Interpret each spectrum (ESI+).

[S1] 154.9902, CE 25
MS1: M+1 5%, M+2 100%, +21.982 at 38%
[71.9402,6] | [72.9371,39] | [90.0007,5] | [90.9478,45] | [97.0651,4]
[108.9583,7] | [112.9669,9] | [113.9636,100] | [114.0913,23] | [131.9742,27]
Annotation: Likely inorganic or metal-containing ion. It comes off at 19.9 min.

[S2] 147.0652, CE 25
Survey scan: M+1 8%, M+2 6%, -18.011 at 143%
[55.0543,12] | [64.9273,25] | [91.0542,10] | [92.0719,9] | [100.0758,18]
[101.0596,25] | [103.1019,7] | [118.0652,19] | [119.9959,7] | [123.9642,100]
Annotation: Composition C6H11O4+; not identified further. Some main peaks are unassigned, so the spectrum may be mixed. It comes off at 19.9 min.

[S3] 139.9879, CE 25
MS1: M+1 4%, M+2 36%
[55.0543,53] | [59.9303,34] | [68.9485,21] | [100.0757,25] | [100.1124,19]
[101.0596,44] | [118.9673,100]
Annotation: Likely inorganic or metal-containing ion. A better scan would help confirm this. It comes off at 19.9 min.

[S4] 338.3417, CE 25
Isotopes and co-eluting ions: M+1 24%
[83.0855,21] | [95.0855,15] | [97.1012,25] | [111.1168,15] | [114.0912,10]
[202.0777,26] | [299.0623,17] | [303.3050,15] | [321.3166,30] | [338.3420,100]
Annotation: Composition C22H44NO+; not identified further. It comes off at 19.9 min.
Peak assignments: 83.0855 C6H11+ | 95.0855 C7H11+ | 97.1012 C7H13+ | 111.1168 C8H15+ | 114.0912 C6H12NO+ | 303.3050 C22H39+ | 338.3420 C22H44NO+ precursor

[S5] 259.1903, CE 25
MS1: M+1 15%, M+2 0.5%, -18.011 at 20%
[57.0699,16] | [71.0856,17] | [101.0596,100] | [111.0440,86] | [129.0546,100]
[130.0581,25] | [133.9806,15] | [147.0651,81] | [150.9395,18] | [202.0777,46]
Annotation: Likely Mono(2-ethylhexyl) adipate, CCCCC(CC)COC(=O)CCCCC(=O)O or a close isomer (C14H26O4, [M+H]+). Class: Fatty Acyls. It comes off at 19.9 min.
Peak assignments: 57.0699 C4H9+ | 71.0856 C5H11+ | 101.0596 C5H9O2+ | 111.0440 C6H7O2+ | 129.0546 C6H9O3+ | 147.0651 C6H11O4+
Chance of each structure for C14H26O4 [M+H]+: Mono(2-ethylhexyl) adipate, CCCCC(CC)COC(=O)CCCCC(=O)O (0.20) | Diisobutyl adipate, CC(C)COC(=O)CCCCC(=O)OCC(C)C (0.04) | other (0.76)

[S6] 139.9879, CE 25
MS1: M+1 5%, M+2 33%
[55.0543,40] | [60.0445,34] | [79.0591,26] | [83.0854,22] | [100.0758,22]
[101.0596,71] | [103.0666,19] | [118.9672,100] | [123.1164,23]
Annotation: Likely inorganic or metal-containing ion. A better scan would help confirm this. It comes off at 20.0 min.

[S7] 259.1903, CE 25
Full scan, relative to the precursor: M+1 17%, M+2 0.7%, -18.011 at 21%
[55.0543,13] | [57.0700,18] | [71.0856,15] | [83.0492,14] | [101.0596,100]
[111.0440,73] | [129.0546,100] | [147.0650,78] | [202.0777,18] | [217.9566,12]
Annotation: Likely Mono(2-ethylhexyl) adipate, CCCCC(CC)COC(=O)CCCCC(=O)O or a close isomer (C14H26O4, [M+H]+). Class: Fatty Acyls. It comes off at 20.0 min.
Peak assignments: 55.0543 C4H7+ | 57.0700 C4H9+ | 71.0856 C5H11+ | 83.0492 C5H7O+ | 101.0596 C5H9O2+ | 111.0440 C6H7O2+ | 129.0546 C6H9O3+ | 147.0650 C6H11O4+
Chance of each structure for C14H26O4 [M+H]+: Mono(2-ethylhexyl) adipate, CCCCC(CC)COC(=O)CCCCC(=O)O (0.20) | Diisobutyl adipate, CC(C)COC(=O)CCCCC(=O)OCC(C)C (0.04) | other (0.76)

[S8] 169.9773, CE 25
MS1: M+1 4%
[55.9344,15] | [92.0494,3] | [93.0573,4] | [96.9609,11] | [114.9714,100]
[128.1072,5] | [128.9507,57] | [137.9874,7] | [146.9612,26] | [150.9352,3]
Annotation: Likely inorganic or metal-containing ion. It comes off at 20.0 min.

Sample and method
Organism: Homo sapiens
Instrument: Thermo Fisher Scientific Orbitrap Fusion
Extract: methanol
Material: breast milk
Clinical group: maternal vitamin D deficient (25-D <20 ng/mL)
Sample metadata: chromatography: Reversed phase; Phenomenex Luna C18 (100 mm x 1 mm, 3-micron, 100 angstrom Pore); vitamin d status: Low; sample source: Maternal Breast Milk MS Ionization
Dataset: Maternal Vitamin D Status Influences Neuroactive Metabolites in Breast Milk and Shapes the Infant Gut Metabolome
